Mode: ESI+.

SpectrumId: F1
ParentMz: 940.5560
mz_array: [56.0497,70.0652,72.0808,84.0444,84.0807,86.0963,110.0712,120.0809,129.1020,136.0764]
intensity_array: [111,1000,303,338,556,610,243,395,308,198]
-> By mass alone: 129.1020 C6H13N2O+, 120.0809 C8H10N+, 110.0712 C5H8N3+, 86.0963 C5H12N+, 84.0807 C5H10N+, 84.0444 C4H6NO+, 72.0808 C4H10N+, 70.0652 C4H8N+, 56.0497 C3H6N+. Often a marker: 120.0809 (phenylalanine immonium), 110.0712 (histidine immonium), 86.0963 (leucine or isoleucine immonium); isomers are possible. Elutes at 5.3 min.

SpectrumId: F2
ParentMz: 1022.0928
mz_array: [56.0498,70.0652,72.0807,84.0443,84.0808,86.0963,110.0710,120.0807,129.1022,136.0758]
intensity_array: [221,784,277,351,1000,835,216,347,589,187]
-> By mass alone: 136.0758 C8H10NO+, 129.1022 C6H13N2O+, 120.0807 C8H10N+, 110.0710 C5H8N3+, 86.0963 C5H12N+, 84.0808 C5H10N+, 84.0443 C4H6NO+, 72.0807 C4H10N+, 70.0652 C4H8N+, 56.0498 C3H6N+. Often a marker: 136.0758 (tyrosine immonium), 120.0807 (phenylalanine immonium), 110.0710 (histidine immonium); isomers are possible. Elutes at 5.3 min.

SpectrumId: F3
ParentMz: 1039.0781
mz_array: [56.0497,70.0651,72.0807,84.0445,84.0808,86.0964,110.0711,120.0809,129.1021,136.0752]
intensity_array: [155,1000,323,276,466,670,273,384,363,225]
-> By mass alone: 129.1021 C6H13N2O+, 120.0809 C8H10N+, 110.0711 C5H8N3+, 86.0964 C5H12N+, 84.0808 C5H10N+, 84.0445 C4H6NO+, 72.0807 C4H10N+, 70.0651 C4H8N+, 56.0497 C3H6N+. Often a marker: 120.0809 (phenylalanine immonium), 110.0711 (histidine immonium), 86.0964 (leucine or isoleucine immonium); isomers are possible. Elutes at 5.3 min.

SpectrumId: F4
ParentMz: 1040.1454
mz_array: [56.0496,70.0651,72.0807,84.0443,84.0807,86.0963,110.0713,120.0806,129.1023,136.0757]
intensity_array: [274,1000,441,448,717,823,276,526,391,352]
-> By mass alone: 136.0757 C8H10NO+, 129.1023 C6H13N2O+, 120.0806 C8H10N+, 110.0713 C5H8N3+, 86.0963 C5H12N+, 84.0807 C5H10N+, 84.0443 C4H6NO+, 72.0807 C4H10N+, 70.0651 C4H8N+, 56.0496 C3H6N+. Often a marker: 136.0757 (tyrosine immonium), 120.0806 (phenylalanine immonium), 110.0713 (histidine immonium); isomers are possible. Elutes at 5.3 min.

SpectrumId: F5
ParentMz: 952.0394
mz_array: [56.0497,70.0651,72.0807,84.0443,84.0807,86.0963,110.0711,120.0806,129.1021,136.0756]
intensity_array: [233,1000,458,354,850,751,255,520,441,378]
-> By mass alone: 136.0756 C8H10NO+, 129.1021 C6H13N2O+, 120.0806 C8H10N+, 110.0711 C5H8N3+, 86.0963 C5H12N+, 84.0807 C5H10N+, 84.0443 C4H6NO+, 72.0807 C4H10N+, 70.0651 C4H8N+, 56.0497 C3H6N+. Often a marker: 136.0756 (tyrosine immonium), 120.0806 (phenylalanine immonium), 110.0711 (histidine immonium); isomers are possible. Elutes at 5.3 min.

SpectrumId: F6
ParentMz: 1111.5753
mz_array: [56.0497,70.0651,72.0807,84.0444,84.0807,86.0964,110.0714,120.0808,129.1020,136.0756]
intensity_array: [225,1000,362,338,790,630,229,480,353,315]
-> By mass alone: 136.0756 C8H10NO+, 129.1020 C6H13N2O+, 120.0808 C8H10N+, 110.0714 C5H8N3+, 86.0964 C5H12N+, 84.0807 C5H10N+, 84.0444 C4H6NO+, 72.0807 C4H10N+, 70.0651 C4H8N+, 56.0497 C3H6N+. Often a marker: 136.0756 (tyrosine immonium), 120.0808 (phenylalanine immonium), 110.0714 (histidine immonium); isomers are possible. Elutes at 5.3 min.

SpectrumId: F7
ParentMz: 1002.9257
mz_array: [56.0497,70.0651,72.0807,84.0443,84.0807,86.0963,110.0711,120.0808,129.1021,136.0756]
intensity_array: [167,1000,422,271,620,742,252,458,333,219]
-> By mass alone: 136.0756 C8H10NO+, 129.1021 C6H13N2O+, 120.0808 C8H10N+, 110.0711 C5H8N3+, 86.0963 C5H12N+, 84.0807 C5H10N+, 84.0443 C4H6NO+, 72.0807 C4H10N+, 70.0651 C4H8N+, 56.0497 C3H6N+. Often a marker: 136.0756 (tyrosine immonium), 120.0808 (phenylalanine immonium), 110.0711 (histidine immonium); isomers are possible. Elutes at 5.3 min.

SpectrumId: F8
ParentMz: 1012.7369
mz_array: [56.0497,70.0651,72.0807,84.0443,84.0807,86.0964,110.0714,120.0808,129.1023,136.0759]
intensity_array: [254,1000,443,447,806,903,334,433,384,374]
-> By mass alone: 136.0759 C8H10NO+, 129.1023 C6H13N2O+, 120.0808 C8H10N+, 110.0714 C5H8N3+, 86.0964 C5H12N+, 84.0807 C5H10N+, 84.0443 C4H6NO+, 72.0807 C4H10N+, 70.0651 C4H8N+, 56.0497 C3H6N+. Often a marker: 136.0759 (tyrosine immonium), 120.0808 (phenylalanine immonium), 110.0714 (histidine immonium); isomers are possible. Elutes at 5.3 min.

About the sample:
Organism or sample type: Mus musculus
Mass spectrometer: Q Exactive
Sample: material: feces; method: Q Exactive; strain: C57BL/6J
Project: Hyperglycemic Gut Antibiotic Resilience
Tags: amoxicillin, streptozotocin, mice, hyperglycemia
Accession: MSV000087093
